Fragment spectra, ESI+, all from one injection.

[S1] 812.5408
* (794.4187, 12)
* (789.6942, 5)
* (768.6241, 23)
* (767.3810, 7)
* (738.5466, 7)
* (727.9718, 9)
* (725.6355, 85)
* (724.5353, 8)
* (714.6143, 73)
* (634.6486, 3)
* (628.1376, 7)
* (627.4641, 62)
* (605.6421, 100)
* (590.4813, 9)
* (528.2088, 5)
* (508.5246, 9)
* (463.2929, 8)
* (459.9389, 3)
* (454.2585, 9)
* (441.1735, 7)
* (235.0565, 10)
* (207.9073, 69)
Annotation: Tentative composition C44H79NO10P+. Some main peaks are unassigned, so the spectrum may be mixed. Retention time: 59 s.

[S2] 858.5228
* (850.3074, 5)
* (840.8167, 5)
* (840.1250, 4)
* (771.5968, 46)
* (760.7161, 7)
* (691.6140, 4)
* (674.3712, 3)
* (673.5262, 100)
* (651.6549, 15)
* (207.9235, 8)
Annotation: A weak lead: PS 42:9, C48H76NO10P, [M+H]+. Confidence 0.56. Retention time: 155 s.

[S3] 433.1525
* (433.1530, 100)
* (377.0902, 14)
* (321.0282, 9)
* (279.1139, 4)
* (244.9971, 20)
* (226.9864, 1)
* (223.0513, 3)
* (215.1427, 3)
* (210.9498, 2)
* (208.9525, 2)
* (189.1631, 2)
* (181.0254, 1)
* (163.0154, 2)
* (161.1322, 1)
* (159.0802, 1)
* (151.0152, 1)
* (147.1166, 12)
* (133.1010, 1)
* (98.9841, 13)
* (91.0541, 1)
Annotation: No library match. Candidate ion formulas, none certain: C24H27NaO4P+, score 0.09. Precursor loses C4H8 to 377.0902. By mass alone: 161.1322 C12H17+, 147.1166 C11H15+. Retention time: 193 s.

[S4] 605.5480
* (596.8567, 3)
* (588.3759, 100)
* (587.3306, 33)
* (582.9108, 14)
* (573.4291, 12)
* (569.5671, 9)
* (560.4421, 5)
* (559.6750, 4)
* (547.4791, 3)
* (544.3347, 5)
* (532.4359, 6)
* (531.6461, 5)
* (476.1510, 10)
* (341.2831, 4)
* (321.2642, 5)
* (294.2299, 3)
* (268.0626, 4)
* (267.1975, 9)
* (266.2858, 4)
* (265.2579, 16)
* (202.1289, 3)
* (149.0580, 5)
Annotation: Ion formula C39H73O4+; adduct and structure open. A better scan would help confirm this. Some main peaks are unassigned, so the spectrum may be mixed. Retention time: 198 s.

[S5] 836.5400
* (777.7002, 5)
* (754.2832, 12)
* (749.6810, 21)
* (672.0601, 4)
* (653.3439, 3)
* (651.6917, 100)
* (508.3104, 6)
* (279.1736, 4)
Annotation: Tentative composition C46H79NO10P+. Some main peaks are unassigned, so the spectrum may be mixed. Retention time: 203 s.

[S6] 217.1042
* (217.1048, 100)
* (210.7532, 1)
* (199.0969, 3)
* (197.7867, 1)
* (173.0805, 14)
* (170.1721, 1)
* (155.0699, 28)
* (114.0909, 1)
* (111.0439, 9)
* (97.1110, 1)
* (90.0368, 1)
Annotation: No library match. Candidate ion formulas, none certain: C8H18NaO5+, score 0.29. Retention time: 212 s.

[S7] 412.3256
* (367.2682, 17) [C18H39O7+ (C2H7N lost)]
* (328.0813, 7)
* (323.2146, 37)
* (306.1841, 4)
* (291.2408, 11)
* (278.1134, 11)
* (277.1096, 4)
* (251.1851, 10) [C12H27O5+ (C8H19NO2 lost)]
* (233.1731, 12)
* (193.1432, 4)
* (175.1324, 44) [C9H19O3+]
* (128.9517, 4)
* (117.0908, 100) [C6H13O2+]
* (115.0751, 12) [C6H11O2+]
* (101.0595, 6) [C5H9O2+]
Annotation: Tentative composition C20H46NO7+. Confidence 0.59. Retention time: 322 s.
Candidates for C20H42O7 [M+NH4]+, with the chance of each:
CCOCC(C)OCC(C)OCC(C)OCC(C)OCC(C)OCC(C)O, p=0.32
CCOC(C)COC(C)COC(C)COC(C)COC(C)COC(C)CO, p=0.15
something else, p=0.53

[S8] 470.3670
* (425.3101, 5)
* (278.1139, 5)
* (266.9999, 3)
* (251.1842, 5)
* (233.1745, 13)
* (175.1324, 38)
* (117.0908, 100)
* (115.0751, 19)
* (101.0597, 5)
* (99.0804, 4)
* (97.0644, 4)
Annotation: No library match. No formula scored well. By mass alone: 117.0908 C6H13O2+, 115.0751 C6H11O2+. Retention time: 368 s.

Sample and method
Organism or sample type: Mus musculus
Mass spectrometer: LTQ Orbitrap Velos
Preparation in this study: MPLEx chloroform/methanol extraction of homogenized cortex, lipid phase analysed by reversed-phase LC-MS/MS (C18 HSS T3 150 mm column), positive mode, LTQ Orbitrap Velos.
Treatment: West Nile virus E218A mutant
Material: brain cortex
Method: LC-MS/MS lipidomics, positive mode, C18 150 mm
Strain: C57BL/6J
Time: 6 days
Extract: MPLEx chloroform/methanol, lipid phase
Project: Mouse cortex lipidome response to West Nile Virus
Keywords: omics, lipidomics, WNV
Accession: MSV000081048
